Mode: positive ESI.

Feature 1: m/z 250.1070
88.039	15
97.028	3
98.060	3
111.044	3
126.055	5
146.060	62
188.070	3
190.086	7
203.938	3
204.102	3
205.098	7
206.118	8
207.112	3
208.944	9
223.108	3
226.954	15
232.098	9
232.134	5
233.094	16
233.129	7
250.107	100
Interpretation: By mass alone: 126.055 C6H8NO2+, 111.044 C6H7O2+, 98.060 C5H8NO+, 97.028 C5H5O2+, 88.039 C3H6NO2+. No formula scored well. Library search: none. Elutes at 62 s.

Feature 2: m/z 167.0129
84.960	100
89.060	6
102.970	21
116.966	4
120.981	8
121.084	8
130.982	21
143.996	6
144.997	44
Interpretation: Likely inorganic or metal-containing ion. Elutes at 58 s.

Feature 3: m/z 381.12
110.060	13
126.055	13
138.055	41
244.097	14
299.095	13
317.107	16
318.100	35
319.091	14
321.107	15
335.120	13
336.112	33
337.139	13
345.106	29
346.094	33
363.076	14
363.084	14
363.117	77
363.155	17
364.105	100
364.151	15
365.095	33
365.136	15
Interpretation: By mass alone: 126.055 C6H8NO2+, 110.060 C6H8NO+. No formula scored well. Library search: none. Elutes at 61 s.

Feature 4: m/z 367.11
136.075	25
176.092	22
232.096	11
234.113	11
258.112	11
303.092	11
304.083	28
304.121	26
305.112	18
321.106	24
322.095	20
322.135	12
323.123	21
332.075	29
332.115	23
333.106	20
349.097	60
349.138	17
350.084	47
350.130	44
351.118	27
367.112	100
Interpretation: Likely metal adduct ion. Elutes at 59 s.

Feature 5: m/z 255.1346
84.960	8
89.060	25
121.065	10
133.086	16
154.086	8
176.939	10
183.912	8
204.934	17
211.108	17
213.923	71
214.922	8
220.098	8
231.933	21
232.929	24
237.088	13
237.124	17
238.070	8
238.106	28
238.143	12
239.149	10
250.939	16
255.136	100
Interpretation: By mass alone: 154.086 C8H12NO2+, 133.086 C6H13O3+, 121.065 C8H9O+, 89.060 C4H9O2+. Often a marker: 133.086 (polyethylene glycol unit), 89.060 (polyethylene glycol unit); isomers are possible. No formula scored well. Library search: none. Elutes at 70 s.

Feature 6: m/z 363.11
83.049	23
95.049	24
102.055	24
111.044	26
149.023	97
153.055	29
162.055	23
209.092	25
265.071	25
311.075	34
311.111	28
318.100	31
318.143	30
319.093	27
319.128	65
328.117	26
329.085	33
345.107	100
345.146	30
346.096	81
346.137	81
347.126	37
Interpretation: By mass alone: 153.055 C8H9O3+, 102.055 C4H8NO2+, 95.049 C6H7O+, 83.049 C5H7O+. No formula scored well. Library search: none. Elutes at 64 s.

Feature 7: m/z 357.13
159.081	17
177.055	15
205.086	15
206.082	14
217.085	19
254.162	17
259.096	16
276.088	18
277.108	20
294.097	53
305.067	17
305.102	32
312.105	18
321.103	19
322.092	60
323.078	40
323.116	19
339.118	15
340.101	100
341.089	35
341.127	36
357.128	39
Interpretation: Reads as calcium adduct ion (CaC12H26N2O6Na+). Elutes at 68 s.

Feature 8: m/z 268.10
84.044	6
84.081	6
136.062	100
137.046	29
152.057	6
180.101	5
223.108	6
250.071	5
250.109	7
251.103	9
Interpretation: By mass alone: 84.081 C5H10N+, 84.044 C4H6NO+. No formula scored well. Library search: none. Elutes at 57 s.

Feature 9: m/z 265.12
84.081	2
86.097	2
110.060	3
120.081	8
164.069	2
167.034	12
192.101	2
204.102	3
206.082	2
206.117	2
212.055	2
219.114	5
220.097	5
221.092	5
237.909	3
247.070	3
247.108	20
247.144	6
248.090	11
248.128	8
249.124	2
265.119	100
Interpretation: By mass alone: 120.081 C8H10N+, 110.060 C6H8NO+, 86.097 C5H12N+, 84.081 C5H10N+. Often a marker: 120.081 (phenylalanine immonium); isomers are possible. No formula scored well. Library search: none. Elutes at 65 s.

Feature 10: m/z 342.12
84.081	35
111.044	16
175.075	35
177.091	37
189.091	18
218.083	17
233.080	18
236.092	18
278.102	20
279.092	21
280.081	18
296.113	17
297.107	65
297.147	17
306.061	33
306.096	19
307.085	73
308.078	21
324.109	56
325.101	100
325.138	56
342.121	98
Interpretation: By mass alone: 111.044 C6H7O2+, 84.081 C5H10N+. Often a marker: 84.081 (lysine or pipecolate immonium); isomers are possible. No formula scored well. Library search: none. Elutes at 58 s.

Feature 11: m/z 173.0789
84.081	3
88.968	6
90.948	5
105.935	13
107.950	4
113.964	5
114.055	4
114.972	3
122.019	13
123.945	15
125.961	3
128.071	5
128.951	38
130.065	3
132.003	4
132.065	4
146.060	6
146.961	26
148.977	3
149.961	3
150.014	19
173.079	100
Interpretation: By mass alone: 132.065 C5H10NO3+, 128.071 C6H10NO2+, 114.055 C5H8NO2+. No formula scored well. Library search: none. Elutes at 60 s.

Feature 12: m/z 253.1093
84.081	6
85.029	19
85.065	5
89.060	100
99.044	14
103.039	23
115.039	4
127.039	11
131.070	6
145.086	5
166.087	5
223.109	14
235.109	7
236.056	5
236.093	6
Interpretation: By mass alone: 131.070 C6H11O3+, 103.039 C4H7O3+, 89.060 C4H9O2+, 84.081 C5H10N+. Often a marker: 89.060 (polyethylene glycol unit); isomers are possible. No formula scored well. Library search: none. Elutes at 57 s.

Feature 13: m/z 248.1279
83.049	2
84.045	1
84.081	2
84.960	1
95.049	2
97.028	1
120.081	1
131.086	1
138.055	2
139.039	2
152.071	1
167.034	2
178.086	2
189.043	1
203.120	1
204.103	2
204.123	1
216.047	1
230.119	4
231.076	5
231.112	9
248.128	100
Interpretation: By mass alone: 152.071 C8H10NO2+, 139.039 C7H7O3+, 138.055 C7H8NO2+, 131.086 C10H11+, 120.081 C8H10N+, 97.028 C5H5O2+, 95.049 C6H7O+, 84.081 C5H10N+, 84.045 C4H6NO+, 83.049 C5H7O+. Often a marker: 120.081 (phenylalanine immonium), 84.081 (lysine or pipecolate immonium), 84.045 (glutamate or glutamine fragment); isomers are possible. No formula scored well. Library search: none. Elutes at 64 s.

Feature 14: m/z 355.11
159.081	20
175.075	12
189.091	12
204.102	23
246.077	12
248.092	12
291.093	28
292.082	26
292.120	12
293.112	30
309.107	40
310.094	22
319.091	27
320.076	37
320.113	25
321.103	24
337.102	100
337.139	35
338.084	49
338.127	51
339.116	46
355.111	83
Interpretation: No formula scored well. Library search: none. Elutes at 62 s.

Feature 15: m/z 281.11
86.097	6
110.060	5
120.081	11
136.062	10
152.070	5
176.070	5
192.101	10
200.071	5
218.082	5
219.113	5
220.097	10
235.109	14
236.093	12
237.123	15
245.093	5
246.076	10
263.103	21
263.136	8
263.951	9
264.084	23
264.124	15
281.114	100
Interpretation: By mass alone: 136.062 C5H6N5+, 120.081 C8H10N+, 110.060 C6H8NO+, 86.097 C5H12N+. Often a marker: 136.062 (protonated adenine), 120.081 (phenylalanine immonium), 86.097 (leucine or isoleucine immonium); isomers are possible. No formula scored well. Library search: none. Elutes at 59 s.

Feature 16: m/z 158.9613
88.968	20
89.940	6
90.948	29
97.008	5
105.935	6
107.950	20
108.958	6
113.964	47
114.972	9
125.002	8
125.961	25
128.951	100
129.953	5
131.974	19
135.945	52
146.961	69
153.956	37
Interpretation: Likely inorganic or metal-containing ion. Elutes at 70 s.

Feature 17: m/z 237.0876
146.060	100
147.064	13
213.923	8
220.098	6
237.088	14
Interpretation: No formula scored well. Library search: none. Elutes at 59 s.

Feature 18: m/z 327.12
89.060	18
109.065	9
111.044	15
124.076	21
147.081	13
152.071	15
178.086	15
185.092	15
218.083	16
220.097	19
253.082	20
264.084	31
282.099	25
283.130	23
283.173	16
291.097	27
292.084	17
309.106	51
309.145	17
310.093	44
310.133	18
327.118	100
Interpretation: By mass alone: 152.071 C8H10NO2+, 124.076 C7H10NO+, 111.044 C6H7O2+, 109.065 C7H9O+, 89.060 C4H9O2+. Often a marker: 89.060 (polyethylene glycol unit); isomers are possible. No formula scored well. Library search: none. Elutes at 60 s.

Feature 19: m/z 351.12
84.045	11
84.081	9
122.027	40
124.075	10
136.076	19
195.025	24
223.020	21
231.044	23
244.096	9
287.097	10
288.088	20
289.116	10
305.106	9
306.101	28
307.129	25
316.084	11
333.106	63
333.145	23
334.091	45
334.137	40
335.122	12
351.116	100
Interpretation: By mass alone: 136.076 C8H10NO+, 84.081 C5H10N+, 84.045 C4H6NO+. Often a marker: 136.076 (tyrosine immonium), 84.045 (glutamate or glutamine fragment); isomers are possible. No formula scored well. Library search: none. Elutes at 68 s.

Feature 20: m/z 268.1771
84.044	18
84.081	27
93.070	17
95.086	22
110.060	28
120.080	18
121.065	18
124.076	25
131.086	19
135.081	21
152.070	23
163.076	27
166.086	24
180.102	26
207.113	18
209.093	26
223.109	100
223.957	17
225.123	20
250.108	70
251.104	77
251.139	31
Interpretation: By mass alone: 131.086 C10H11+, 120.080 C8H10N+, 95.086 C7H11+, 93.070 C7H9+, 84.081 C5H10N+. Often a marker: 120.080 (phenylalanine immonium), 84.081 (lysine or pipecolate immonium); isomers are possible. No formula scored well. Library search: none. Elutes at 69 s.

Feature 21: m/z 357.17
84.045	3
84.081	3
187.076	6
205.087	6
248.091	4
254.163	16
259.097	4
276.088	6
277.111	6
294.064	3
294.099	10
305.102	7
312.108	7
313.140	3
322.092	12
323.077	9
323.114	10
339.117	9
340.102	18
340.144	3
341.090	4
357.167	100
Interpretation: By mass alone: 84.081 C5H10N+, 84.045 C4H6NO+. Often a marker: 84.081 (lysine or pipecolate immonium), 84.045 (glutamate or glutamine fragment); isomers are possible. No formula scored well. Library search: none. Elutes at 66 s.

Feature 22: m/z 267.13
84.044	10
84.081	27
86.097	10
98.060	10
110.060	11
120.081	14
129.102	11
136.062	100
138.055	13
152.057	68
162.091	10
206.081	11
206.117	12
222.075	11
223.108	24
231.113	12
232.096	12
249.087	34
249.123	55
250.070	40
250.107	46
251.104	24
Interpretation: By mass alone: 136.062 C5H6N5+, 110.060 C6H8NO+, 98.060 C5H8NO+, 86.097 C5H12N+, 84.081 C5H10N+, 84.044 C4H6NO+. Often a marker: 136.062 (protonated adenine), 84.081 (lysine or pipecolate immonium); isomers are possible. No formula scored well. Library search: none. Elutes at 58 s.

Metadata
Source given for the study: environmental samples
MS platform: Q Exactive
Study design: Non-targeted LC-MS/MS of solid-phase (PPL) extracted dissolved organic matter from marine water sampled in a bay. The runs are samples of different extraction volumes plus many blanks; no treatment comparison is designed.
Preparation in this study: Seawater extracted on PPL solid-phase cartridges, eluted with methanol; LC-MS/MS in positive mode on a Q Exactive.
This injection: material: seawater dissolved organic matter; method: positive mode; extract: PPL solid-phase extraction
Dataset: Marine DOM Hawaii K-Bay Survey
